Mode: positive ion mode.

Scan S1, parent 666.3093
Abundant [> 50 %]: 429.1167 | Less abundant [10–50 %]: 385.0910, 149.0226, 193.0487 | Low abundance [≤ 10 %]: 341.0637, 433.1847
Best ion formula, uncertain: C33H48NO13+. Another ion of the same compound would help confirm this. Much of the strong signal is not assigned to this ion. RT = 1124 s

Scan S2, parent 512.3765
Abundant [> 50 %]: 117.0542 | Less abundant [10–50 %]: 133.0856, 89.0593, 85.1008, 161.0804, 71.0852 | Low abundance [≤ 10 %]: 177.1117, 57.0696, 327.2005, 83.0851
[M+NH4]+ of C25H50O9; probably CCCCCCCCCCOCCOCCOCCOCCOCCOCCOCC(=O)OC or a near isomer. Likely class: Carboxylic acids and derivatives. (p = 0.73). RT = 1129 s.
Structure candidates for C25H50O9 [M+NH4]+, most likely first: CCCCCCCCCCOCCOCCOCCOCCOCCOCCOCC(=O)OC 0.73; other 0.27

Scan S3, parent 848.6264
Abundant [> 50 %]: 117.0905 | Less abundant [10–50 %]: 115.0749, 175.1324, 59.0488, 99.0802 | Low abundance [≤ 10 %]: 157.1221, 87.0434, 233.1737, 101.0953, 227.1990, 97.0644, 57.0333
Fragment formulas: 175.1324 C9H19O3+, 117.0905 C6H13O2+, 115.0749 C6H11O2+. Likely CC(O)COC(C)COC(C)COC(C)COC(C)COC(C)COC(C)COC(C)COC(C)COC(C)COC(C)COC(C)COC(C)COC(C)CO (C42H86O15, [M+NH4]+). Likely class: Organooxygen compounds. (p = 0.76). RT = 1130 s.
Structure candidates for C42H86O15 [M+NH4]+, most likely first: CC(O)COC(C)COC(C)COC(C)COC(C)COC(C)COC(C)COC(C)COC(C)COC(C)COC(C)COC(C)COC(C)COC(C)CO 0.76; other 0.24

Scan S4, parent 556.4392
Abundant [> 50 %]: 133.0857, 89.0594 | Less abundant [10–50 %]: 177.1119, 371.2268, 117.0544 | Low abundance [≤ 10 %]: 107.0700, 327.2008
Assigned ions: 133.0857 C6H13O3+, 89.0594 C4H9O2+. [M+NH4]+ of C28H58O9; a weak lead is Octaethylene glycol monododecyl ether, CCCCCCCCCCCCOCCOCCOCCOCCOCCOCCOCCOCCO or something close to it. Likely class: Organooxygen compounds. (p = 0.70). RT = 1132 s.
Structure candidates for C28H58O9 [M+NH4]+, most likely first: Octaethylene glycol monododecyl ether, CCCCCCCCCCCCOCCOCCOCCOCCOCCOCCOCCOCCO 0.70; other 0.30

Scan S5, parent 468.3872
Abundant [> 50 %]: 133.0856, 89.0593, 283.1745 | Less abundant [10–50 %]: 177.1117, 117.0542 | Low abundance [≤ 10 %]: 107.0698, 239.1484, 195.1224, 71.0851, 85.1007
Peaks explained: 283.1745 C12H27O7+, 117.0542 C5H9O3+. Ion C24H54NO7+, likely [M+NH4]+ of C24H50O7; structure open. (p = 0.84). RT = 1133 s.
Structure candidates for C24H50O7 [M+NH4]+, most likely first: Hexaethylene glycol monododecyl ether, CCCCCCCCCCCCOCCOCCOCCOCCOCCOCCO 0.38; CCCCCCCCCCC(C)OCCOCCOCCOCCOCCOCCO (in silico) 0.05; other 0.57

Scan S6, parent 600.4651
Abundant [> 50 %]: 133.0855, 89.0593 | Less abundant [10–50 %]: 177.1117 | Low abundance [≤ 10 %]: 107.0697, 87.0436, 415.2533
[M+NH4]+ of C30H62O10; probably Polidocanol, CCCCCCCCCCCCOCCOCCOCCOCCOCCOCCOCCOCCOCCO or a near isomer. Likely class: Organooxygen compounds. (p = 0.86). RT = 1135 s.
Structure candidates for C30H62O10 [M+NH4]+, most likely first: Polidocanol, CCCCCCCCCCCCOCCOCCOCCOCCOCCOCCOCCOCCOCCO 0.86; other 0.14

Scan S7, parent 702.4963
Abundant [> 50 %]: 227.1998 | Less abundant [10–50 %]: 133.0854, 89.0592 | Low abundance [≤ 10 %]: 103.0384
Main product ions: 227.1998 C14H27O2+, 133.0854 C6H13O3+. [M+NH4]+ of C34H68O13; probably CCCCCCCCCCCC(=O)OCCOCCOCCOCCOCCOCCOCCOCCOCCOCCOCCO or a near isomer. Likely class: Fatty Acyls. (p = 0.75). RT = 1136 s.
Structure candidates for C34H68O13 [M+NH4]+, most likely first: CCCCCCCCCCCC(=O)OCCOCCOCCOCCOCCOCCOCCOCCOCCOCCOCCO 0.75; other 0.25

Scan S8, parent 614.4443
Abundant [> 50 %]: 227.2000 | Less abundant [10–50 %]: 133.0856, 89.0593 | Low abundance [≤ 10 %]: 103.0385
Peaks explained: 227.2000 C14H27O2+, 133.0856 C6H13O3+, 103.0385 C4H7O3+, 89.0593 C4H9O2+. [M+NH4]+ of C30H60O11; probably CCCCCCCCCCCC(=O)OCCOCCOCCOCCOCCOCCOCCOCCOCCO or a near isomer. (p = 0.72). RT = 1136 s.
Structure candidates for C30H60O11 [M+NH4]+, most likely first: CCCCCCCCCCCC(=O)OCCOCCOCCOCCOCCOCCOCCOCCOCCO 0.72; other 0.28

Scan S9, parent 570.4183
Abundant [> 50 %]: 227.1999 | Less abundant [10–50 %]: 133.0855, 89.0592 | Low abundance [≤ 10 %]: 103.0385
[M+NH4]+ of C28H56O10; probably CCCCCCCCCCCC(=O)OCCOCCOCCOCCOCCOCCOCCOCCO or a near isomer. Likely class: Fatty Acyls. (p = 0.74). RT = 1137 s.
Structure candidates for C28H56O10 [M+NH4]+, most likely first: CCCCCCCCCCCC(=O)OCCOCCOCCOCCOCCOCCOCCOCCO 0.74; other 0.26

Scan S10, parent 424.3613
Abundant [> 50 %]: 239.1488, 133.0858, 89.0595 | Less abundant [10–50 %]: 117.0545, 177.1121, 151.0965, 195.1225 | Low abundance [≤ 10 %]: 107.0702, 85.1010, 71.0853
Peaks explained: 239.1488 C10H23O6+, 151.0965 C6H15O4+, 117.0545 C5H9O3+. [M+NH4]+ of C22H46O6; probably Laureth-5, CCCCCCCCCCCCOCCOCCOCCOCCOCCO or a near isomer. Likely class: Organooxygen compounds. (p = 0.76). RT = 1137 s.
Structure candidates for C22H46O6 [M+NH4]+, most likely first: Laureth-5, CCCCCCCCCCCCOCCOCCOCCOCCOCCO 0.48; CCCCCCCCCCC(C)OCCOCCOCCOCCOCCO 0.17; CCCCCCCCCC(CC)OCCOCCOCCOCCOCCO 0.09; CCCCCCCC(CCCC)OCCOCCOCCOCCOCCO 0.04; other 0.22

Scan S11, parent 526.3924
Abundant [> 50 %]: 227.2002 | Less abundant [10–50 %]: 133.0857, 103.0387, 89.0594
[M+NH4]+ of C26H52O9; a weak lead is CCCCCCCCCCCC(=O)OCCOCCOCCOCCOCCOCCOCCO or something close to it. Likely class: Fatty Acyls. A better scan would help confirm this. (p = 0.68). RT = 1138 s.
Structure candidates for C26H52O9 [M+NH4]+, most likely first: CCCCCCCCCCCC(=O)OCCOCCOCCOCCOCCOCCOCCO 0.68; other 0.32

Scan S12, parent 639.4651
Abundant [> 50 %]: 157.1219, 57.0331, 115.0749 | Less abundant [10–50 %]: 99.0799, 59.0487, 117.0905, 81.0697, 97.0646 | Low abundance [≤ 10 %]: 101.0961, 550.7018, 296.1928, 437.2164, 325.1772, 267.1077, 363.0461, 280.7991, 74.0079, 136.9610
Peaks explained: 157.1219 C9H17O2+, 57.0331 C3H5O+. Best ion formula, uncertain: C33H67O11+. Likely class: Organooxygen compounds. (p = 0.66). RT = 1139 s.
Structure candidates, most likely first: PPG (11), CC(O)COC(C)COC(C)COC(C)COC(C)COC(C)COC(C)COC(C)COC(C)COC(C)COC(C)CO as [M+H-H2O]+ 0.08; C=CCOCC(C)OCC(C)OCC(C)OCC(C)OCC(C)OCC(C)OCC(C)OCC(C)OCC(C)OCC(C)O as [M+H]+ (in silico) 0.06; C=CCOC(C)COC(C)COC(C)COC(C)COC(C)COC(C)COC(C)COC(C)COC(C)COC(C)CO as [M+H]+ (in silico) 0.06; other 0.80

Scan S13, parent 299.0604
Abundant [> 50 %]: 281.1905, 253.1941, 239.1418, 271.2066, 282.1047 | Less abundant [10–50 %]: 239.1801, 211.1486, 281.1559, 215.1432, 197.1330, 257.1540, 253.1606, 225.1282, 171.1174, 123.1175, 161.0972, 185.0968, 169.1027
The ion is C9H15O11+. Possibly formed in the source. RT = 1139 s

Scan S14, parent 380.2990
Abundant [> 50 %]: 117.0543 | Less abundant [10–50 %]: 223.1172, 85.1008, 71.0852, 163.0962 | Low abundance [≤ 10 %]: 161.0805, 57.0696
Main product ions: 223.1172 C9H19O6+, 117.0543 C5H9O3+. [M+NH4]+ of C19H38O6; a weak lead is methyl 2-[2-[2-(2-decoxyethoxy)ethoxy]ethoxy]acetate, CCCCCCCCCCOCCOCCOCCOCC(=O)OC or something close to it. (p = 0.52). RT = 1140 s.
Structure candidates for C19H38O6 [M+NH4]+, most likely first: methyl 2-[2-[2-(2-decoxyethoxy)ethoxy]ethoxy]acetate, CCCCCCCCCCOCCOCCOCCOCC(=O)OC 0.52; other 0.48

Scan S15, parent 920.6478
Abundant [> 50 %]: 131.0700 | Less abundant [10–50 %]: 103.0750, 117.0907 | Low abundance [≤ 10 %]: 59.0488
Fragment formulas: 131.0700 C6H11O3+, 117.0907 C6H13O2+, 103.0750 C5H11O2+, 59.0488 C3H7O+. Best ion formula, uncertain: C45H94NO17+. (p = 0.66). RT = 1141 s.
Structure candidates for C45H90O17 [M+NH4]+, most likely first: CC(O)COC(C)COC(C)COC(C)COC(C)COC(C)COC(C)COC(C)COC(C)COC(C)COC(C)COC(C)COC(C)COC(C)COC(C)C(=O)O (in silico) 0.12; CC(O)COC(C)COC(C)COC(C)COC(C)COC(C)COC(C)COC(C)COC(C)COC(C)COC(C)COC(C)COC(C)COC(C)COCCC(=O)O 0.05; other 0.83

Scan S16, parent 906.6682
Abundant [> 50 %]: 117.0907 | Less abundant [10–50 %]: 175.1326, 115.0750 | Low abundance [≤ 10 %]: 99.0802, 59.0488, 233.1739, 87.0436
Fragment formulas: 175.1326 C9H19O3+, 117.0907 C6H13O2+. Likely CC(O)COC(C)COC(C)COC(C)COC(C)COC(C)COC(C)COC(C)COC(C)COC(C)COC(C)COC(C)COC(C)COC(C)COC(C)CO (C45H92O16, [M+NH4]+). (p = 0.76). RT = 1148 s.
Structure candidates for C45H92O16 [M+NH4]+, most likely first: CC(O)COC(C)COC(C)COC(C)COC(C)COC(C)COC(C)COC(C)COC(C)COC(C)COC(C)COC(C)COC(C)COC(C)COC(C)CO 0.76; other 0.24

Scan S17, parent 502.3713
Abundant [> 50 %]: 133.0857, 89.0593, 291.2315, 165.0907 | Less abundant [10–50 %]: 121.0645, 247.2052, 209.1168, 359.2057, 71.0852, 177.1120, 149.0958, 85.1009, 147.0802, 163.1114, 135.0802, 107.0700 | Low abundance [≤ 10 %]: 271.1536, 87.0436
Assigned ions: 165.0907 C10H13O2+, 121.0645 C8H9O+. [M+NH4]+ of C27H48O7; a weak lead is CCCCCCCCCc1ccc(OCCOCCOCCOCCOCCOCCO)cc1 or something close to it. Likely class: Benzene and substituted derivatives. (p = 0.51). RT = 1157 s.
Structure candidates for C27H48O7 [M+NH4]+, most likely first: CCCCCCC(C)(C)c1ccc(OCCOCCOCCOCCOCCOCCO)cc1 0.21; CCCCCCCCCc1ccc(OCCOCCOCCOCCOCCOCCO)cc1 0.14; other 0.65

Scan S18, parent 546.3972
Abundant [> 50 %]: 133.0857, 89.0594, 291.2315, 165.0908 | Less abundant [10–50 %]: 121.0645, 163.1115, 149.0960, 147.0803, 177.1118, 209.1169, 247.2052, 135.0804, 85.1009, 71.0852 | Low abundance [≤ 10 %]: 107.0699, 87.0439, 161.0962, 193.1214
Peaks explained: 291.2315 C19H31O2+, 165.0908 C10H13O2+, 163.1115 C11H15O+, 149.0960 C10H13O+, 147.0803 C10H11O+, 121.0645 C8H9O+. [M+NH4]+ of C29H52O8; a weak lead is CCCCCCCCCc1ccc(OCCOCCOCCOCCOCCOCCOCCO)cc1 or something close to it. Likely class: Benzene and substituted derivatives. (p = 0.52). RT = 1157 s.
Structure candidates for C29H52O8 [M+NH4]+, most likely first: CCCCCCCCCc1ccc(OCCOCCOCCOCCOCCOCCOCCO)cc1 0.21; CCCCCCC(C)(C)c1ccc(OCCOCCOCCOCCOCCOCCOCCO)cc1 0.18; other 0.61

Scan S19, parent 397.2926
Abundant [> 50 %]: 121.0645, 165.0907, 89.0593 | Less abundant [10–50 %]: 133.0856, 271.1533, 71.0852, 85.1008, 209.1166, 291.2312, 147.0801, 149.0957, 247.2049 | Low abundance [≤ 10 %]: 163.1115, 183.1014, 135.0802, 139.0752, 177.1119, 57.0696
Assigned ions: 271.1533 C14H23O5+, 209.1166 C12H17O3+, 165.0907 C10H13O2+, 121.0645 C8H9O+, 85.1008 C6H13+, 71.0852 C5H11+. [M+H]+ of C23H40O5; a weak lead is nonoxynol 4, CCCCCCCCCc1ccc(OCCOCCOCCOCCO)cc1 or something close to it. (p = 0.51). RT = 1160 s.
Structure candidates for C23H40O5 [M+H]+, most likely first: CCCCCCC(C)(C)c1ccc(OCCOCCOCCOCCO)cc1 0.17; nonoxynol 4, CCCCCCCCCc1ccc(OCCOCCOCCOCCO)cc1 0.15; other 0.68

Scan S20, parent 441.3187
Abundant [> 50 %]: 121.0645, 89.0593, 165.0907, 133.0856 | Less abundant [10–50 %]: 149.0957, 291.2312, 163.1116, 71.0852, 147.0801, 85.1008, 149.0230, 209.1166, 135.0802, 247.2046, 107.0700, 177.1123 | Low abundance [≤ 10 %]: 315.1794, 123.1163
Fragment formulas: 165.0907 C10H13O2+, 149.0957 C10H13O+, 121.0645 C8H9O+. [M+H]+ of C25H44O6; a weak lead is CCCCCCCCCc1ccc(OCCOCCOCCOCCOCCO)cc1 or something close to it. (p = 0.52). RT = 1160 s.
Structure candidates for C25H44O6 [M+H]+, most likely first: CCCCCCCCCc1ccc(OCCOCCOCCOCCOCCO)cc1 0.28; CCCCCCC(C)(C)c1ccc(OCCOCCOCCOCCOCCO)cc1 0.14; other 0.58

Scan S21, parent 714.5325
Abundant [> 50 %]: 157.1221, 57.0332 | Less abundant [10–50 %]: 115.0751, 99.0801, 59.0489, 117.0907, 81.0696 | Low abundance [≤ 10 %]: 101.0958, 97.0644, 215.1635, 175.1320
Fragments: 157.1221 C9H17O2+, 115.0751 C6H11O2+, 99.0801 C6H11O+, 57.0332 C3H5O+. Best ion formula, uncertain: C36H76NO12+. (p = 0.57). RT = 1162 s.
Structure candidates for C36H72O12 [M+NH4]+, most likely first: C=CCOCC(C)OCC(C)OCC(C)OCC(C)OCC(C)OCC(C)OCC(C)OCC(C)OCC(C)OCC(C)OCC(C)O (in silico) 0.14; other 0.86

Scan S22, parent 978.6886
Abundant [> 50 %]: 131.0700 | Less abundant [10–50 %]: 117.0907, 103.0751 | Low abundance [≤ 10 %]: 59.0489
Low-mass fragments fit 131.0700 C6H11O3+, 117.0907 C6H13O2+, 103.0751 C5H11O2+. RT = 1163 s

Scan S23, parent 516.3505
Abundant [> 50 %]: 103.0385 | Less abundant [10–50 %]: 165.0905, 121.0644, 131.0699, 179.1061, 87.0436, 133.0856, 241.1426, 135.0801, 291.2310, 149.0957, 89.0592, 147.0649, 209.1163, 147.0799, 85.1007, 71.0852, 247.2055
Assigned ions: 179.1061 C11H15O2+, 165.0905 C10H13O2+, 131.0699 C6H11O3+, 121.0644 C8H9O+, 103.0385 C4H7O3+, 87.0436 C4H7O2+. [M+NH4]+ of C27H46O8; a weak lead is CCCCCCCCCc1ccc(OCCOCCOCCOCCOCCOCC(=O)O)cc1 or something close to it. (p = 0.52). RT = 1163 s.
Structure candidates for C27H46O8 [M+NH4]+, most likely first: CCCCCCCCCc1ccc(OCCOCCOCCOCCOCCOCC(=O)O)cc1 0.42; CCC(C)CCC(CC)c1ccc(OCCOCCOCCOCCOCCOCC(=O)O)cc1 0.08; other 0.50

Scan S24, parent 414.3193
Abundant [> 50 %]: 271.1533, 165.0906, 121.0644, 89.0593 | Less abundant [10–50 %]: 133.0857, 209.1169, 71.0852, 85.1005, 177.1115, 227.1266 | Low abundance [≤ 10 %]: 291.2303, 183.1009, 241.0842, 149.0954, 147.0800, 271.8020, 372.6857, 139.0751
Fragment formulas: 271.1533 C14H23O5+, 209.1169 C12H17O3+, 165.0906 C10H13O2+, 121.0644 C8H9O+, 85.1005 C6H13+, 71.0852 C5H11+. Ion C23H44NO5+, likely [M+NH4]+ of C23H40O5; structure open. (p = 0.97). RT = 1164 s.
Structure candidates for C23H40O5 [M+NH4]+, most likely first: CCCCCCC(C)(C)c1ccc(OCCOCCOCCOCCO)cc1 0.30; other 0.70

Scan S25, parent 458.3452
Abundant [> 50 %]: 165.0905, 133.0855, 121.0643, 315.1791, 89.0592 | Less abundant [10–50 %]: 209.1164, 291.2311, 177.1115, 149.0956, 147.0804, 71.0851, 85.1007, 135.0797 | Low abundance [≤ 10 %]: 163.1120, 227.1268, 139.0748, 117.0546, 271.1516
Main product ions: 315.1791 C16H27O6+, 209.1164 C12H17O3+, 165.0905 C10H13O2+, 149.0956 C10H13O+, 147.0804 C10H11O+, 121.0643 C8H9O+. [M+NH4]+ of C25H44O6; a weak lead is CCCCCCCCCc1ccc(OCCOCCOCCOCCOCCO)cc1 or something close to it. (p = 0.51). RT = 1166 s.
Structure candidates for C25H44O6 [M+NH4]+, most likely first: CCCCCCC(C)(C)c1ccc(OCCOCCOCCOCCOCCO)cc1 0.28; CCCCCCCCCc1ccc(OCCOCCOCCOCCOCCO)cc1 0.14; other 0.58

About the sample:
Source given for the study: environmental samples
Acquired on: LTQ Orbitrap Elite
Extract: solid phase extraction, PPL 200 mg
Material: bulk seawater dissolved organic matter
Project: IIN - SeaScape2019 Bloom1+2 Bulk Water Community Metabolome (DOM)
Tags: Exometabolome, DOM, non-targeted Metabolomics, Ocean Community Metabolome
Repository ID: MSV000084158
